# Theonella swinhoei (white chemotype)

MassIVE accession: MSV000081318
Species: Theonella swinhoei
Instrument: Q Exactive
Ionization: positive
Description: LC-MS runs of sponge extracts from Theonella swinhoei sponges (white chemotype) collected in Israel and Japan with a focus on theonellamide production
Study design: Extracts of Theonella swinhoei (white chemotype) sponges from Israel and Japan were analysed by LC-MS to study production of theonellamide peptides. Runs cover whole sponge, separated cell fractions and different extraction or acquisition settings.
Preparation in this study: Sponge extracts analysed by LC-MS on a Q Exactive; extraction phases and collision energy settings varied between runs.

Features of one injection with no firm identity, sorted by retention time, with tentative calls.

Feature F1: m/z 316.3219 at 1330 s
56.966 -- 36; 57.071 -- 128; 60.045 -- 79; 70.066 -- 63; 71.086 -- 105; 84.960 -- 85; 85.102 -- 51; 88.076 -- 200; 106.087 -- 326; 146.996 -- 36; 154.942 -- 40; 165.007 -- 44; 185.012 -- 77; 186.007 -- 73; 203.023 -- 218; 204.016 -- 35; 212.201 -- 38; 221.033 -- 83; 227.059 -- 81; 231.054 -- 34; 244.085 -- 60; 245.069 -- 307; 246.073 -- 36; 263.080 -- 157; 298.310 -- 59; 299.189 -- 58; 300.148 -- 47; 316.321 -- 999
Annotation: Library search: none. No formula scored well. Low-mass fragments fit 106.087 C4H12NO2+, 88.076 C4H10NO+, 85.102 C6H13+, 71.086 C5H11+, 70.066 C4H8N+, 60.045 C2H6NO+. Commonly read as 70.066 (proline immonium), though other structures fit.

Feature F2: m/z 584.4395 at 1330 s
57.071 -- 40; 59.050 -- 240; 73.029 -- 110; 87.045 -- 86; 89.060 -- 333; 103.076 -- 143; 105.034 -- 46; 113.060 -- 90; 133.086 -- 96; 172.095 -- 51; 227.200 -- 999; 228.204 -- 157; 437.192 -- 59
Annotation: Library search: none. No formula scored well. Low-mass fragments fit 133.086 C6H13O3+, 113.060 C6H9O2+, 103.076 C5H11O2+, 89.060 C4H9O2+, 87.045 C4H7O2+, 73.029 C3H5O2+, 59.050 C3H7O+. Commonly read as 89.060 (polyethylene glycol unit), though other structures fit.

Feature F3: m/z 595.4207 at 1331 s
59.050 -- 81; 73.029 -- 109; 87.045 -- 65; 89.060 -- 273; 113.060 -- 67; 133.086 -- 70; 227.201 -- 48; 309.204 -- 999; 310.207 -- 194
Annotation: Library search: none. No formula scored well. Low-mass fragments fit 133.086 C6H13O3+, 113.060 C6H9O2+, 89.060 C4H9O2+, 87.045 C4H7O2+, 73.029 C3H5O2+, 59.050 C3H7O+. Commonly read as 89.060 (polyethylene glycol unit), though other structures fit.

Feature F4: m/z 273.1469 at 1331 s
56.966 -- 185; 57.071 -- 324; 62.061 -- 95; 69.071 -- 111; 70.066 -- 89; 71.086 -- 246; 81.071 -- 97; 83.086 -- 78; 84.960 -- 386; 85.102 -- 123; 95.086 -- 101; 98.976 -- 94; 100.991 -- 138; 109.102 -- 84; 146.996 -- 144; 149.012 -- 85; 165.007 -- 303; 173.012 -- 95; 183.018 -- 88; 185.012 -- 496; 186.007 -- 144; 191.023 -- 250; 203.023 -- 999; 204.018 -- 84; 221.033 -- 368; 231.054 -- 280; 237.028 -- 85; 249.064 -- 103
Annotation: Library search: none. No formula scored well. Low-mass fragments fit 109.102 C8H13+, 95.086 C7H11+, 85.102 C6H13+, 83.086 C6H11+, 81.071 C6H9+, 71.086 C5H11+, 70.066 C4H8N+, 69.071 C5H9+, 62.061 C2H8NO+, 57.071 C4H9+.

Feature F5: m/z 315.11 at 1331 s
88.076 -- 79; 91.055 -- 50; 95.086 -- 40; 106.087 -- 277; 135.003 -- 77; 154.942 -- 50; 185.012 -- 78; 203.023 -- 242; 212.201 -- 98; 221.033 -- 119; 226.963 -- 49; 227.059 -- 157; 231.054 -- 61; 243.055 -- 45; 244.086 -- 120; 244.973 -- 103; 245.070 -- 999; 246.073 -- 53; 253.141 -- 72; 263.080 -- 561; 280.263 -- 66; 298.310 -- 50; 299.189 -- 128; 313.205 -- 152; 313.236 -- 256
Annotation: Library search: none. No formula scored well. Low-mass fragments fit 106.087 C4H12NO2+, 91.055 C7H7+, 88.076 C4H10NO+.

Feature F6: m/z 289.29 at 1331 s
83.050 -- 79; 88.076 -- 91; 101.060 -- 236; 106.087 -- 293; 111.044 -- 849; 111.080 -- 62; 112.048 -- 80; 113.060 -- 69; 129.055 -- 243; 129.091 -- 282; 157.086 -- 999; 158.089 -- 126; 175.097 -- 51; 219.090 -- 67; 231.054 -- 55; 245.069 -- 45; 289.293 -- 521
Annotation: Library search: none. No formula scored well. Low-mass fragments fit 88.076 C4H10NO+, 83.050 C5H7O+.

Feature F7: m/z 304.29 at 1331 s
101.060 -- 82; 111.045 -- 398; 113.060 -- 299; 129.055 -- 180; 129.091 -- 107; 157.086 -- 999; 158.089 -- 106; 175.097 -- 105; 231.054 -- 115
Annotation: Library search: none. No formula scored well. Low-mass fragments fit 101.060 C5H9O2+.

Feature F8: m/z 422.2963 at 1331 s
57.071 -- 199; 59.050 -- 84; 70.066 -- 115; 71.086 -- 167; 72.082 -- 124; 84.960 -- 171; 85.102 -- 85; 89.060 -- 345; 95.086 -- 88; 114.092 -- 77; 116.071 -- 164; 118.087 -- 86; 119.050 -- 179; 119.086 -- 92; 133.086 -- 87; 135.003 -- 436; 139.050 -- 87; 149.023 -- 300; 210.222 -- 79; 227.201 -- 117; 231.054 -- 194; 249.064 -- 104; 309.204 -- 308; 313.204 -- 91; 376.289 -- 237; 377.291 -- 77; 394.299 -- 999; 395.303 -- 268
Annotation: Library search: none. No formula scored well. Low-mass fragments fit 139.050 C6H7N2O2+, 133.086 C6H13O3+, 119.086 C9H11+, 118.087 C5H12NO2+, 116.071 C5H10NO2+, 114.092 C6H12NO+, 95.086 C7H11+, 89.060 C4H9O2+, 85.102 C6H13+, 72.082 C4H10N+, 71.086 C5H11+, 70.066 C4H8N+. Commonly read as 89.060 (polyethylene glycol unit), though other structures fit.

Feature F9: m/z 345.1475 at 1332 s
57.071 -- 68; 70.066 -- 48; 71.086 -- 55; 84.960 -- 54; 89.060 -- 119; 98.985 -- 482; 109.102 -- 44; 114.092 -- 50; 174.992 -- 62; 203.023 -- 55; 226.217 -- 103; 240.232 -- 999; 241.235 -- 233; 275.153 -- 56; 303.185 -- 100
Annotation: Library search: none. No formula scored well. Low-mass fragments fit 114.092 C6H12NO+, 89.060 C4H9O2+, 71.086 C5H11+.

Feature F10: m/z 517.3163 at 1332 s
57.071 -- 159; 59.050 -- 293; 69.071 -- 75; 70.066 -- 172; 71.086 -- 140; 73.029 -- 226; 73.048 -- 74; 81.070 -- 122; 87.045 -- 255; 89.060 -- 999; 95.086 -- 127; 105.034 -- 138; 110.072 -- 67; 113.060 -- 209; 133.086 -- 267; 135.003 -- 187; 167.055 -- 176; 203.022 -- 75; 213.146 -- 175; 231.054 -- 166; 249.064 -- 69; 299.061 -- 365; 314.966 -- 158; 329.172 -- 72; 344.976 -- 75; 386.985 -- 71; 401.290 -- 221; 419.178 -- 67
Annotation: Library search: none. No formula scored well. Low-mass fragments fit 133.086 C6H13O3+, 113.060 C6H9O2+, 110.072 C5H8N3+, 95.086 C7H11+, 89.060 C4H9O2+, 87.045 C4H7O2+, 81.070 C6H9+, 73.029 C3H5O2+, 71.086 C5H11+, 70.066 C4H8N+, 69.071 C5H9+, 59.050 C3H7O+. Commonly read as 133.086 (polyethylene glycol unit), 89.060 (polyethylene glycol unit), 70.066 (proline immonium), though other structures fit.

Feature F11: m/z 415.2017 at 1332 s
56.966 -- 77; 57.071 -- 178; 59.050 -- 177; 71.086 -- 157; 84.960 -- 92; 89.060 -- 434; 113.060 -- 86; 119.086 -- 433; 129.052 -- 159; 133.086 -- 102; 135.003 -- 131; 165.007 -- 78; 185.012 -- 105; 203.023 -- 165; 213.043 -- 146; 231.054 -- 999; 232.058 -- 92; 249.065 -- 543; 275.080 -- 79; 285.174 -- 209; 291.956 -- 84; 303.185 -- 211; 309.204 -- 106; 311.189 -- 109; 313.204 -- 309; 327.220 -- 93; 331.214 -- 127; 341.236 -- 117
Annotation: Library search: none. No formula scored well. Low-mass fragments fit 133.086 C6H13O3+, 119.086 C9H11+, 113.060 C6H9O2+, 89.060 C4H9O2+, 71.086 C5H11+. Commonly read as 89.060 (polyethylene glycol unit), though other structures fit.

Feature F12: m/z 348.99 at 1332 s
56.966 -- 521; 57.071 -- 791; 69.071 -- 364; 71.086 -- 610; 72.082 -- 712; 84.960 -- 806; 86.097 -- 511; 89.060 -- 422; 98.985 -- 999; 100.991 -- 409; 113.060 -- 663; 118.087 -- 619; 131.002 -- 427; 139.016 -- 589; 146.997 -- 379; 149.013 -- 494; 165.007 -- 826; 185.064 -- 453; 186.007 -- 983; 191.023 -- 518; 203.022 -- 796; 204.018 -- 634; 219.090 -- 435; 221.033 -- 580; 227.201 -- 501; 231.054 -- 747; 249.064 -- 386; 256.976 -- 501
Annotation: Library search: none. No formula scored well. Low-mass fragments fit 118.087 C5H12NO2+, 113.060 C6H9O2+, 89.060 C4H9O2+, 86.097 C5H12N+, 72.082 C4H10N+, 71.086 C5H11+, 69.071 C5H9+. Commonly read as 89.060 (polyethylene glycol unit), 86.097 (leucine or isoleucine immonium), though other structures fit.

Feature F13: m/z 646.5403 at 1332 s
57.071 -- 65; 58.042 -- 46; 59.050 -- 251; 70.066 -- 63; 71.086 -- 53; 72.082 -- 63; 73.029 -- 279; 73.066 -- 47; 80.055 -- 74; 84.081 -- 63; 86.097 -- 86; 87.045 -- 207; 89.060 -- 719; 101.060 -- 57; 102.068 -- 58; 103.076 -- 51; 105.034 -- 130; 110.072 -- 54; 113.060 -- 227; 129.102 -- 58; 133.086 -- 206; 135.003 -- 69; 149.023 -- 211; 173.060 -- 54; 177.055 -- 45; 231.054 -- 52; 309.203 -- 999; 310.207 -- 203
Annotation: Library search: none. No formula scored well. Low-mass fragments fit 133.086 C6H13O3+, 113.060 C6H9O2+, 110.072 C5H8N3+, 103.076 C5H11O2+, 101.060 C5H9O2+, 89.060 C4H9O2+, 87.045 C4H7O2+, 86.097 C5H12N+, 84.081 C5H10N+, 73.029 C3H5O2+, 72.082 C4H10N+, 71.086 C5H11+, 70.066 C4H8N+, 59.050 C3H7O+. Commonly read as 133.086 (polyethylene glycol unit), 89.060 (polyethylene glycol unit), though other structures fit.

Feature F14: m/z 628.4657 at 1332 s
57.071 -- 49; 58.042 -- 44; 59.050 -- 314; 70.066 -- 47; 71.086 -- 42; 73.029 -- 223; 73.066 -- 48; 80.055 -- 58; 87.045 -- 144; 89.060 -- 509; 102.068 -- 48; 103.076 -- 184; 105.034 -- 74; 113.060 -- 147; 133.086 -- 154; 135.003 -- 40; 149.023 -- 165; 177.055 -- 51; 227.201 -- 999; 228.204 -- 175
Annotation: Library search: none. No formula scored well. Low-mass fragments fit 133.086 C6H13O3+, 113.060 C6H9O2+, 103.076 C5H11O2+, 89.060 C4H9O2+, 87.045 C4H7O2+, 73.029 C3H5O2+, 59.050 C3H7O+. Commonly read as 133.086 (polyethylene glycol unit), 89.060 (polyethylene glycol unit), though other structures fit.

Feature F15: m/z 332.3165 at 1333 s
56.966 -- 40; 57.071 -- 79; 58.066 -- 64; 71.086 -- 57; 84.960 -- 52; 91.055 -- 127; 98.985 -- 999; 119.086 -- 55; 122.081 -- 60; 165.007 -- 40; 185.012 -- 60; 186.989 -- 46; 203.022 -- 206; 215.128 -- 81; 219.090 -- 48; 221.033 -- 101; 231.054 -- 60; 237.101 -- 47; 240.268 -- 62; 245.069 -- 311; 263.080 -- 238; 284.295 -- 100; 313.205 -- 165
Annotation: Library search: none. No formula scored well. Low-mass fragments fit 122.081 C4H12NO3+, 119.086 C9H11+, 91.055 C7H7+, 71.086 C5H11+, 58.066 C3H8N+.

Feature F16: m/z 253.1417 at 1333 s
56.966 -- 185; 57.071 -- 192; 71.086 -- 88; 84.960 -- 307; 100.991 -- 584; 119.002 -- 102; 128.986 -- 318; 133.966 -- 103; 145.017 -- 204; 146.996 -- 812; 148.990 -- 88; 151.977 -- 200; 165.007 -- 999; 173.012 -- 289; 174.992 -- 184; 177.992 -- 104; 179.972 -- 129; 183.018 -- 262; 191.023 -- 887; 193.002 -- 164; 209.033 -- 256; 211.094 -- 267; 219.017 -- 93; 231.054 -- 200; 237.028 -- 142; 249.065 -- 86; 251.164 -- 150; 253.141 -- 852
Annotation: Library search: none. No formula scored well. Low-mass fragments fit 71.086 C5H11+, 57.071 C4H9+.

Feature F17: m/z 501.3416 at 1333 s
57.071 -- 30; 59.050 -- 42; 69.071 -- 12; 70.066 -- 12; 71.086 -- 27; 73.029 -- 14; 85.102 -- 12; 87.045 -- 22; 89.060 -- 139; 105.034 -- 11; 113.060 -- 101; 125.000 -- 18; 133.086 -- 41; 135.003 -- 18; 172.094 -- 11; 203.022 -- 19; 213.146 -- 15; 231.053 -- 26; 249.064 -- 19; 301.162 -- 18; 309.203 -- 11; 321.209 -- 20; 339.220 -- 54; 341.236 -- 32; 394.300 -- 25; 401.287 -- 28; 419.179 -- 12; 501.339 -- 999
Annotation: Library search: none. No formula scored well. Low-mass fragments fit 133.086 C6H13O3+, 113.060 C6H9O2+, 89.060 C4H9O2+, 87.045 C4H7O2+, 85.102 C6H13+, 73.029 C3H5O2+, 71.086 C5H11+, 70.066 C4H8N+, 69.071 C5H9+, 59.050 C3H7O+, 57.071 C4H9+. Commonly read as 133.086 (polyethylene glycol unit), 89.060 (polyethylene glycol unit), though other structures fit.

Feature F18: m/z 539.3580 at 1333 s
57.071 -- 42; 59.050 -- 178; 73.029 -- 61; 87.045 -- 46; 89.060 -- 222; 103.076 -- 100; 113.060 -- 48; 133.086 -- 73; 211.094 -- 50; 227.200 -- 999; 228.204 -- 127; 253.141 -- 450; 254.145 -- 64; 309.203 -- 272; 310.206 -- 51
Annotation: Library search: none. No formula scored well. Low-mass fragments fit 133.086 C6H13O3+, 103.076 C5H11O2+, 89.060 C4H9O2+, 73.029 C3H5O2+, 59.050 C3H7O+. Commonly read as 89.060 (polyethylene glycol unit), though other structures fit.

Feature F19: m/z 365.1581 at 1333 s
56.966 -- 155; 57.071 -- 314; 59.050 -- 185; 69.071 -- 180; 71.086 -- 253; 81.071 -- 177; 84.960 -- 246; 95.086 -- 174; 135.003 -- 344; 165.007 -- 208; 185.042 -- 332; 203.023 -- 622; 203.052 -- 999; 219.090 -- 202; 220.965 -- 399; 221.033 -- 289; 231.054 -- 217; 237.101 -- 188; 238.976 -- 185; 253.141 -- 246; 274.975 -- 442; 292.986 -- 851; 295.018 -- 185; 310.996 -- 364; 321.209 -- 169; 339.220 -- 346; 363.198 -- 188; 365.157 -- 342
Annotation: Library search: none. No formula scored well. Low-mass fragments fit 95.086 C7H11+, 81.071 C6H9+, 71.086 C5H11+, 69.071 C5H9+, 59.050 C3H7O+.
